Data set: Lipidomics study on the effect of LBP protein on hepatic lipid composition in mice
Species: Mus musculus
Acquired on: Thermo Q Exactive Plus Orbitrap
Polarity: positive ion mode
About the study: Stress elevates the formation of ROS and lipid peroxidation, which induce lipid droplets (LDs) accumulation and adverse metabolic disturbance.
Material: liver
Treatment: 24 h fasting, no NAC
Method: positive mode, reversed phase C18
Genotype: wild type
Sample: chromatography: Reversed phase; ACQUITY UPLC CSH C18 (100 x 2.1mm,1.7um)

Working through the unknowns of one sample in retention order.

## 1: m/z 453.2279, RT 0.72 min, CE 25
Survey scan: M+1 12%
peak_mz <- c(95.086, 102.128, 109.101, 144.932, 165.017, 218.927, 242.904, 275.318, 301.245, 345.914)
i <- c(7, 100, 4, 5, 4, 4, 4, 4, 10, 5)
Low-mass fragments fit 102.128 C6H16N+, 95.086 C7H11+.

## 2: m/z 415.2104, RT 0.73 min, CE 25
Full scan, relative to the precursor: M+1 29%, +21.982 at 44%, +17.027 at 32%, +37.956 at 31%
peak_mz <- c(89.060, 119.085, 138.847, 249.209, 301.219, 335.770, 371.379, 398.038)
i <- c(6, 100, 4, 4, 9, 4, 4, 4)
Best ion formula, uncertain: C24H31O6+. Estimated probability 0.82.
Fragment ions: 119.085 C9H11+
Structure candidates, most likely first: Schizandrin, COc1cc2c(c(OC)c1OC)-c1c(cc(OC)c(OC)c1OC)CC(C)(O)C(C)C2 as [M+H-H2O]+ 0.47; Dimethyldibenzylidene sorbitol, Cc1ccc(C2OC3COC(c4ccc(C)c(C)c4)OC3C(C(O)CO)O2)cc1C as [M+H]+ 0.08; something else 0.45

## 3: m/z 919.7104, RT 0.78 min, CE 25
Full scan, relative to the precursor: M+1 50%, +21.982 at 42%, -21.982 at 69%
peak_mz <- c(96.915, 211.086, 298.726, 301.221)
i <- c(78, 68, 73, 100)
Best ion formula, uncertain: C55H101KNaO6+. This ion alone may not settle the call.

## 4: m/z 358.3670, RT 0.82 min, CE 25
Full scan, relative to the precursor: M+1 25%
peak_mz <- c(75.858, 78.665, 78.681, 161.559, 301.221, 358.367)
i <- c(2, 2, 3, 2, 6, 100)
Best ion formula, uncertain: C22H48NO2+. This scan alone may not settle the call.

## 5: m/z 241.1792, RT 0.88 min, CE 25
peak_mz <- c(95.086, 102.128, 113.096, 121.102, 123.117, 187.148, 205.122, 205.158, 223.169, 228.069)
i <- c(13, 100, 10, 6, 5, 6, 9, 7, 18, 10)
Ion formula C14H25O3+; adduct and structure open. This ion alone may not settle the call. Some main peaks are unassigned, so the spectrum may be mixed. The spectrum may be mixed.

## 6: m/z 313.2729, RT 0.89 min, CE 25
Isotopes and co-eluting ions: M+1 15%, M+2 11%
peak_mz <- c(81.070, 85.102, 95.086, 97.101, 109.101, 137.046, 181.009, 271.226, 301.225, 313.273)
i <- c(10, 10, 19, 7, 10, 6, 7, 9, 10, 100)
Ion formula C19H37O3+; adduct and structure open. This scan alone may not settle the call. Estimated probability 0.90.
Fragment ions: 81.070 C6H9+; 85.102 C6H13+; 95.086 C7H11+; 97.101 C7H13+; 109.101 C8H13+; 313.273 C19H37O3+ precursor

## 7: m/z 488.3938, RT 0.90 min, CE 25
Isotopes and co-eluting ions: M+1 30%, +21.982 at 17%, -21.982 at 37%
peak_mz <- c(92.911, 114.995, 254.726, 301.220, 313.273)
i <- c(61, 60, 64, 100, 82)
Best ion formula, uncertain: C27H54NO6+. Some main peaks are unassigned, so the spectrum may be mixed.

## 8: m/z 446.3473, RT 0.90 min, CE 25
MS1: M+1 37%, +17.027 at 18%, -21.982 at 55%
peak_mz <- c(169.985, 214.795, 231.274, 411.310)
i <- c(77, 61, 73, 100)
Best ion formula, uncertain: C24H48NO6+.

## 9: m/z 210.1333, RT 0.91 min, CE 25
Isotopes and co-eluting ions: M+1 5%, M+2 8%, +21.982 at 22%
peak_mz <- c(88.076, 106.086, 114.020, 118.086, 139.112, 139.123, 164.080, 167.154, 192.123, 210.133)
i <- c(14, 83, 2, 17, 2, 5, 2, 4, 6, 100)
Likely bis-tris, OCCN(CCO)C(CO)(CO)CO (C8H19NO5, [M+H]+). Likely class: Organonitrogen compounds. Estimated probability 0.86.
Fragment ions: 88.076 C4H10NO+; 106.086 C4H12NO2+; 118.086 C5H12NO2+ (C3H8O3 lost); 192.123 C8H18NO4+ (H2O lost); 210.133 C8H20NO5+ precursor
Structure candidates for C8H19NO5 [M+H]+, most likely first: bis-tris, OCCN(CCO)C(CO)(CO)CO 0.86; something else 0.14

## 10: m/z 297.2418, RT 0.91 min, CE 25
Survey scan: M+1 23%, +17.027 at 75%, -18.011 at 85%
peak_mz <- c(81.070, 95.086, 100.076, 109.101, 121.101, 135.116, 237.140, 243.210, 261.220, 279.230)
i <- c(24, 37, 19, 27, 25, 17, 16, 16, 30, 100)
Ion formula C18H33O3+; adduct and structure open. This scan alone may not settle the call.

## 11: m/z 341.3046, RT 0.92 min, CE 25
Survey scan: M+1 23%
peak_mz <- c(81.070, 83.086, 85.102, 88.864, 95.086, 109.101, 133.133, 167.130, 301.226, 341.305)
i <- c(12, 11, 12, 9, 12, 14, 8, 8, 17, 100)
Best ion formula, uncertain: C21H41O3+. May be an in-source fragment.

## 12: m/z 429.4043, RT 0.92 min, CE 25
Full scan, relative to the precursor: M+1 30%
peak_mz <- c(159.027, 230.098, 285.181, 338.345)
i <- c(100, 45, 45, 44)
Best ion formula, uncertain: C25H53N2O3+. This scan alone may not settle the call.

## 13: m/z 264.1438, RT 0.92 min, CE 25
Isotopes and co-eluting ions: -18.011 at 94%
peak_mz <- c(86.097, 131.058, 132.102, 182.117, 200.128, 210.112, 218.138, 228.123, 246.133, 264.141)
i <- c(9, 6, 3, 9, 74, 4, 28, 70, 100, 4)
C11H22NO6+; most likely C11H21NO6 as [M+H]+. No structure assigned. Likely class: Carboxylic acids and derivatives. Estimated probability 0.97.
Fragment ions: 86.097 C5H12N+; 182.117 C10H16NO2+ (CH6O4 lost); 200.128 C10H18NO3+ (CH2O2 + H2O lost); 228.123 C11H18NO4+ (2 H2O lost)
Structure candidates for C11H21NO6 [M+H]+, most likely first: CC(C)CC(NCC(=O)C(O)C(O)CO)C(=O)O 0.19; CC(C)CC(NCC1(O)OCC(O)C1O)C(=O)O (in silico) 0.11; CCC(C)C(NCC(=O)C(O)C(O)CO)C(=O)O 0.04; something else 0.66

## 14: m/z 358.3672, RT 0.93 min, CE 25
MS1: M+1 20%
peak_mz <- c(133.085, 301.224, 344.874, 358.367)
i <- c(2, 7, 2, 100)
Best ion formula, uncertain: C22H48NO2+.

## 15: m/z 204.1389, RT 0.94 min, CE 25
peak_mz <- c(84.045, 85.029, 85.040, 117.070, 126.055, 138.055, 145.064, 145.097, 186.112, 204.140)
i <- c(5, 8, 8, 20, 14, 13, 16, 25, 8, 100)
Low-mass fragments fit 117.070 C9H9+, 84.045 C4H6NO+. Commonly read as 84.045 (glutamate or glutamine fragment), though other structures fit. The spectrum may be mixed.

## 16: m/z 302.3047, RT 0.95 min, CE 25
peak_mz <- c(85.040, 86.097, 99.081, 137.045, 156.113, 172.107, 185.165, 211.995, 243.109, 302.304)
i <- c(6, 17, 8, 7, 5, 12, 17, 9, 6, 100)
Low-mass fragments fit 99.081 C6H11O+, 86.097 C5H12N+, 85.040 C3H5N2O+. Commonly read as 86.097 (leucine or isoleucine immonium), though other structures fit. The spectrum may be mixed.

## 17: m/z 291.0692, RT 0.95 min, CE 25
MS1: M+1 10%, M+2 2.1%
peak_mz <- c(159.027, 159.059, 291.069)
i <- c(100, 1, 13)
Likely Inosine, O=c1nc[nH]c2c1ncn2C1OC(CO)C(O)C1O (C10H12N4O5, [M+Na]+). Likely class: Purine nucleosides. This ion alone may not settle the call. Estimated probability 0.85.

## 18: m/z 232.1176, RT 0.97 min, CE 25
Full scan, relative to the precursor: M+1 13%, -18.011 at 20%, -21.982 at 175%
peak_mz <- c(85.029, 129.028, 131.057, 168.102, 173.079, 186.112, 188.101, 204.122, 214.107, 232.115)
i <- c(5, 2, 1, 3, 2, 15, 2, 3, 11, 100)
Precursor loses H2O to 214.107, CO to 204.122, CH2O2 to 186.112, CH2O2 + H2O to 168.102. Low-mass fragments fit 85.029 C4H5O2+.

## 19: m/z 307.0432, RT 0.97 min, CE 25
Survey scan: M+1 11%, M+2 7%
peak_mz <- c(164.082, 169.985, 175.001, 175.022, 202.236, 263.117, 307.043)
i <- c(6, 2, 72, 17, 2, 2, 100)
Likely Inosine, O=c1nc[nH]c2c1ncn2C1OC(CO)C(O)C1O (C10H12N4O5, [M+K]+). Likely class: Purine nucleosides. This ion alone may not settle the call. Estimated probability 0.84.
Fragment ions: 164.082 C8H10N3O+; 175.022 C4H5N3O5+•; 307.043 C10H12KN4O5+ precursor

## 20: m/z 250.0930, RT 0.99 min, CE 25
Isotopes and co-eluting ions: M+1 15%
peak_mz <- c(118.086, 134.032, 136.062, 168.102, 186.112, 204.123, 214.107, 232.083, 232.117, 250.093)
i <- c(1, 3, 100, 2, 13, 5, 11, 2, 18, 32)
C10H12N5O3+; most likely C10H11N5O3 as [M+H]+. No structure assigned. Estimated probability 0.83.
Fragment ions: 136.062 C5H6N5+; 250.093 C10H12N5O3+ precursor
Structure candidates, most likely first: Adenosine, Nc1ncnc2c1ncn2C1OC(CO)C(O)C1O as [M+H-H2O]+ 0.17; Nc1ncnc2c1ncn2C1OC(CO)=CC1O as [M+H]+ 0.08; something else 0.75

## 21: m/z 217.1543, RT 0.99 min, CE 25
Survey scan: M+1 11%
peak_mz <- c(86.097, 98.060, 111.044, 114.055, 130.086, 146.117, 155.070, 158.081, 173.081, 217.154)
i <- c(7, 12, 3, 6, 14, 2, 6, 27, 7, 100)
Best ion formula, uncertain: C10H21N2O3+. This ion alone may not settle the call. Estimated probability 0.89.
Fragment ions: 86.097 C5H12N+; 98.060 C5H8NO+; 111.044 C6H7O2+; 114.055 C5H8NO2+; 130.086 C6H12NO2+ (C4H9NO lost); 146.117 C7H16NO2+ (C3H5NO lost); 158.081 C7H12NO3+ (C3H9N lost); 217.154 C10H21N2O3+ precursor

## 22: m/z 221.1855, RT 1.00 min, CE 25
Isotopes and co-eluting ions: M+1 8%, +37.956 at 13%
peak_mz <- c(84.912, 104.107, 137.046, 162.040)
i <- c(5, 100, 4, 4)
Best ion formula, uncertain: C10H25N2O3+. This scan alone may not settle the call. Estimated probability 0.89.
Fragment ions: 104.107 C5H14NO+

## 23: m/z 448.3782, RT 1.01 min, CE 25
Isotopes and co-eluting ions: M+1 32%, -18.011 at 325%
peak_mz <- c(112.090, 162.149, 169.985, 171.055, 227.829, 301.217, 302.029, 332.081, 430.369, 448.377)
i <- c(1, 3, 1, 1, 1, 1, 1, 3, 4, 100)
Precursor loses H2O to 430.369. Low-mass fragments fit 162.149 C8H20NO2+.

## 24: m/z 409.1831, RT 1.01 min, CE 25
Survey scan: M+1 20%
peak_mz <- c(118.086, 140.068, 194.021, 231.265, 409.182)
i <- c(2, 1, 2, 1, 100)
Ion formula C16H34KO9+; adduct and structure open. This ion alone may not settle the call.

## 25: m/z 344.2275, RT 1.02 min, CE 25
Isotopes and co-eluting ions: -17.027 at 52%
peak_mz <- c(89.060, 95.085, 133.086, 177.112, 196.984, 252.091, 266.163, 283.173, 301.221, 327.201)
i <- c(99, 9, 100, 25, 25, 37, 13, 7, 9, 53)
Precursor loses NH3 to 327.201. Low-mass fragments fit 95.085 C7H11+, 89.060 C4H9O2+. Commonly read as 89.060 (polyethylene glycol unit), though other structures fit.

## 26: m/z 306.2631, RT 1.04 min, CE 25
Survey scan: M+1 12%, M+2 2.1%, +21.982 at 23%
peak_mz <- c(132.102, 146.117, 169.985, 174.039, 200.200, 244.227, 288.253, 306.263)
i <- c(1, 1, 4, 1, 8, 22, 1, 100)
[M+H]+ of C16H35NO4; best candidate, uncertain: 2-[2-[2-(2-hydroxyethoxy)ethyl-octylamino]ethoxy]ethanol, CCCCCCCCN(CCOCCO)CCOCCO. Estimated probability 0.65.
Fragment ions: 200.200 C12H26NO+; 244.227 C14H30NO2+ (C2H6O2 lost); 288.253 C16H34NO3+ (H2O lost); 306.263 C16H36NO4+ precursor
Structure candidates for C16H35NO4 [M+H]+, most likely first: 2-[2-[2-(2-hydroxyethoxy)ethyl-octylamino]ethoxy]ethanol, CCCCCCCCN(CCOCCO)CCOCCO 0.65; something else 0.35

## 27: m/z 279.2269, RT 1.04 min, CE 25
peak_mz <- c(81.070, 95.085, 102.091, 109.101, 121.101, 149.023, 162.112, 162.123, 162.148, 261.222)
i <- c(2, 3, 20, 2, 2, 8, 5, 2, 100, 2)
Low-mass fragments fit 162.148 C8H20NO2+, 102.091 C5H12NO+. Ranked ion formulas (unconfirmed): C13H31N2O4+, score 0.45. The spectrum may be mixed.

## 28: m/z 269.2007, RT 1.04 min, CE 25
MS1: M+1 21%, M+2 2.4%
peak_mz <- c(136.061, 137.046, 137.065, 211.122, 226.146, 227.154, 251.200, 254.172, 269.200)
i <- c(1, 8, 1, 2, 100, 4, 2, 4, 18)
[M+H]+ of C18H24N2; best candidate, uncertain: N-propan-2-yl-4-[4-(propan-2-ylamino)phenyl]aniline, CC(C)Nc1ccc(-c2ccc(NC(C)C)cc2)cc1. Estimated probability 0.57.
Fragment ions: 226.146 C15H18N2+•; 269.200 C18H25N2+ precursor
Structure candidates for C18H24N2 [M+H]+, most likely first: N-propan-2-yl-4-[4-(propan-2-ylamino)phenyl]aniline, CC(C)Nc1ccc(-c2ccc(NC(C)C)cc2)cc1 0.57; something else 0.43

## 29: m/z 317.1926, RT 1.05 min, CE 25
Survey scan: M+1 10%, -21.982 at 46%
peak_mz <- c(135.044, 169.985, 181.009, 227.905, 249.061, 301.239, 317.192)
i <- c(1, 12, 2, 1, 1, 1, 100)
Ranked ion formulas (unconfirmed): C14H30NaO6+, score 0.09.

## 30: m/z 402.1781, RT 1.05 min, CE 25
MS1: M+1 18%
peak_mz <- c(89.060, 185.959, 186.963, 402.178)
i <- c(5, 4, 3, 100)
Ion formula C19H29KN3O4+; adduct and structure open. This ion alone may not settle the call.

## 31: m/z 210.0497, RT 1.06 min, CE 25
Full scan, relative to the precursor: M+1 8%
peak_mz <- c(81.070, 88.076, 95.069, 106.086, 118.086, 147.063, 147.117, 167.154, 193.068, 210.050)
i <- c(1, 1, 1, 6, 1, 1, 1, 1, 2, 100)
Unknown.

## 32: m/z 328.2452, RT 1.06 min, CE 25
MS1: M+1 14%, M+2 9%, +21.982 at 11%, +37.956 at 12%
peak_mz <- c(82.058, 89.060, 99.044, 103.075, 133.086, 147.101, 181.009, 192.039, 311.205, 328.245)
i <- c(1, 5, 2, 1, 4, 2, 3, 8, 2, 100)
Best ion formula, uncertain: C16H35NNaO4+. This ion alone may not settle the call.

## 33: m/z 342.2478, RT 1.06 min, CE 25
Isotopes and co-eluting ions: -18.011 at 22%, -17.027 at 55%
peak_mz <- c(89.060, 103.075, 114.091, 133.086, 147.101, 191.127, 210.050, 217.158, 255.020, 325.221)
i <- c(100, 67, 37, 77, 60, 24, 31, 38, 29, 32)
Low-mass fragments fit 133.086 C6H13O3+, 103.075 C5H11O2+, 89.060 C4H9O2+. Commonly read as 133.086 (polyethylene glycol unit), 89.060 (polyethylene glycol unit), though other structures fit.

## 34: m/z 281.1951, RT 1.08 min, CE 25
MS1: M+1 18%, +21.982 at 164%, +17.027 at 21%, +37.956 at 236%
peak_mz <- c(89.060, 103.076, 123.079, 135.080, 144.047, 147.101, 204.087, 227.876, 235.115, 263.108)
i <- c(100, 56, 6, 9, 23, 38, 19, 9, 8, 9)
Best ion formula, uncertain: C13H29O6+. Estimated probability 0.76.
Fragment ions: 89.060 C4H9O2+; 103.076 C5H11O2+; 135.080 C9H11O+; 147.101 C7H15O3+
